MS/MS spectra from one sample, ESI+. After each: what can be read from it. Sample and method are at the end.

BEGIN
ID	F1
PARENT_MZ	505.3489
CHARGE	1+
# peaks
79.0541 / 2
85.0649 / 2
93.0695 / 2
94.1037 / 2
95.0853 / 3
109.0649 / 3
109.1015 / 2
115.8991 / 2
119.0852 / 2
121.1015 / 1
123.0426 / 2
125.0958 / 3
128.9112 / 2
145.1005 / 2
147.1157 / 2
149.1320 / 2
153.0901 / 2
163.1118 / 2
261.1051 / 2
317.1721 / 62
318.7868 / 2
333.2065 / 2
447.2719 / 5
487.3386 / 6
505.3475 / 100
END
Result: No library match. Formula: undetermined. Neutral losses: H2O to 487.3386. Low-mass fragments fit 125.0958 C8H13O+. Retention 309 s.

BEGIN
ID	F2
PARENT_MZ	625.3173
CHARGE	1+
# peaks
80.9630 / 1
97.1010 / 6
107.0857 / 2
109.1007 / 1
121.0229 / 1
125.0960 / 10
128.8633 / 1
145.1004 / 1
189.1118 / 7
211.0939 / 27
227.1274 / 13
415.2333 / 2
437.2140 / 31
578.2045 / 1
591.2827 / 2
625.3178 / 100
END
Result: Tentative composition C30H50NaO12+. Retention 313 s.
Peaks:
  625.3178 C30H50NaO12+ precursor
  437.2140 C21H34NaO8+
  415.2333 C21H35O8+
  227.1274 C12H19O4+
  211.0939 C9H16NaO4+
  189.1118 C9H17O4+
  145.1004 C11H13+
  125.0960 C8H13O+
  109.1007 C8H13+
  107.0857 C8H11+
  97.1010 C7H13+

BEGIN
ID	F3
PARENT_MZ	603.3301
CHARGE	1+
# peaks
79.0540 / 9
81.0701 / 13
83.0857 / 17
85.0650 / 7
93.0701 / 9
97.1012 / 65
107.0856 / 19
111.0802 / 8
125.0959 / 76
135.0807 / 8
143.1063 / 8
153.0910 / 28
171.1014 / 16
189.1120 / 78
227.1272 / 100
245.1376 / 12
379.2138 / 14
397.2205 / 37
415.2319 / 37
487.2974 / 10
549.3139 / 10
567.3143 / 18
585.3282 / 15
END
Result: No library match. Formula candidates: C30H52O10P+ (89% of fragment height). Low-mass fragments fit 171.1014 C9H15O3+, 153.0910 C9H13O2+, 143.1063 C8H15O2+, 135.0807 C9H11O+, 125.0959 C8H13O+, 111.0802 C7H11O+, 107.0856 C8H11+, 97.1012 C7H13+, 93.0701 C7H9+, 85.0650 C5H9O+, 83.0857 C6H11+, 81.0701 C6H9+, 79.0540 C6H7+. Retention 313 s.

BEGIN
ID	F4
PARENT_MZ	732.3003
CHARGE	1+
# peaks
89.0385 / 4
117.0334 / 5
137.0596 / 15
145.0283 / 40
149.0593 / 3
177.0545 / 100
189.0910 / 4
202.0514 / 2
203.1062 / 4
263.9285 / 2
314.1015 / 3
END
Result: [M+NH4]+ of C40H42O12; best candidate, uncertain: COc1cc(C=CC(=O)OCC(Cc2ccc(O)c(OC)c2)C(COC(=O)C=Cc2ccc(O)c(OC)c2)Cc2ccc(O)c(OC)c2)ccc1O. (p = 0.65). Retention 315 s.
Peaks:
  203.1062 C13H15O2+
  189.0910 C12H13O2+
  177.0545 C10H9O3+
  145.0283 C9H5O2+
  137.0596 C8H9O2+
  117.0334 C8H5O+
Possible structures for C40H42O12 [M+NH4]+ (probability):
  COc1cc(C=CC(=O)OCC(Cc2ccc(O)c(OC)c2)C(COC(=O)C=Cc2ccc(O)c(OC)c2)Cc2ccc(O)c(OC)c2)ccc1O 65%
  COc1ccc(C=CC(=O)OCC(Cc2ccc(O)c(OC)c2)C(COC(=O)C=Cc2ccc(O)c(OC)c2)Cc2ccc(O)c(OC)c2)cc1O 7%
  not listed 28%

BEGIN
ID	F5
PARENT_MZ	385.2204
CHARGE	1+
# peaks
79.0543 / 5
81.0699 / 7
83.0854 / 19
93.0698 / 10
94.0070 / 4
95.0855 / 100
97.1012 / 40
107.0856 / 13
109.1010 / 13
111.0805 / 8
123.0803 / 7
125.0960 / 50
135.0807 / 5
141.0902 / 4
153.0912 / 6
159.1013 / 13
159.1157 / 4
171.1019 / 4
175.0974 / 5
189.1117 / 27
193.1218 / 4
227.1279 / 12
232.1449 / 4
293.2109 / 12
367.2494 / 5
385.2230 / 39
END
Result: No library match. Formula candidates: C20H33O7+ (94% of fragment height). Low-mass fragments fit 159.1013 C8H15O3+, 153.0912 C9H13O2+, 125.0960 C8H13O+, 123.0803 C8H11O+, 111.0805 C7H11O+, 109.1010 C8H13+, 107.0856 C8H11+, 97.1012 C7H13+, 95.0855 C7H11+, 93.0698 C7H9+, 83.0854 C6H11+, 81.0699 C6H9+, 79.0543 C6H7+. Retention 318 s.

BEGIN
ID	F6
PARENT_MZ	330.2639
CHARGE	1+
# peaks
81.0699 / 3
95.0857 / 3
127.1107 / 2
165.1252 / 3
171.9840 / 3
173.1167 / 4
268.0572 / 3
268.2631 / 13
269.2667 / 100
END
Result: Tentative composition C18H36NO4+. Some main peaks are unassigned, so the spectrum may be mixed. Retention 319 s.

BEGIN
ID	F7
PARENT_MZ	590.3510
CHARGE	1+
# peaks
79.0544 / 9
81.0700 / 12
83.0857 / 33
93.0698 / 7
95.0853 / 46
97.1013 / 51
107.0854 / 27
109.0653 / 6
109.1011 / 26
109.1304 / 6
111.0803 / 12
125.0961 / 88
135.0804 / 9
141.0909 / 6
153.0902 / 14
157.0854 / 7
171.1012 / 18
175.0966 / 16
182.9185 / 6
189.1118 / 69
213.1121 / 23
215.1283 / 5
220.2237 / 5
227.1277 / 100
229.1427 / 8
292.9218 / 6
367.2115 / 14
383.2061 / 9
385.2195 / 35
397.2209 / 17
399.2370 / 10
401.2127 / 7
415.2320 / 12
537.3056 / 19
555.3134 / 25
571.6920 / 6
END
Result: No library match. Formula: undetermined. Neutral losses: H2O + NH3 to 555.3134. Low-mass fragments fit 171.1012 C9H15O3+, 141.0909 C8H13O2+, 135.0804 C9H11O+, 125.0961 C8H13O+, 111.0803 C7H11O+, 109.1011 C8H13+, 109.0653 C7H9O+, 107.0854 C8H11+, 97.1013 C7H13+, 95.0853 C7H11+, 93.0698 C7H9+, 83.0857 C6H11+, 81.0700 C6H9+, 79.0544 C6H7+. Retention 321 s.

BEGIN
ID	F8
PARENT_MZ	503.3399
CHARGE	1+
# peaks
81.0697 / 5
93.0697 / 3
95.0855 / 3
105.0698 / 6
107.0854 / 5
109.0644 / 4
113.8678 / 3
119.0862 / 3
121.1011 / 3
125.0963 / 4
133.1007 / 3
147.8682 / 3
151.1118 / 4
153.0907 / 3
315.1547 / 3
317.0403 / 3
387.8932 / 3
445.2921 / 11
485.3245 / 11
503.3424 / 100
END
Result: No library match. Formula: undetermined. Low-mass fragments fit 151.1118 C10H15O+, 133.1007 C10H13+, 125.0963 C8H13O+, 121.1011 C9H13+, 109.0644 C7H9O+, 107.0854 C8H11+, 105.0698 C8H9+, 95.0855 C7H11+, 93.0697 C7H9+, 81.0697 C6H9+. Retention 322 s.

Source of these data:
Source given for the study: Homo sapiens
MS platform: Q Exactive
Extract: ethanol
Setting: house
Material: surface swab
Project: Homechem LCMS data
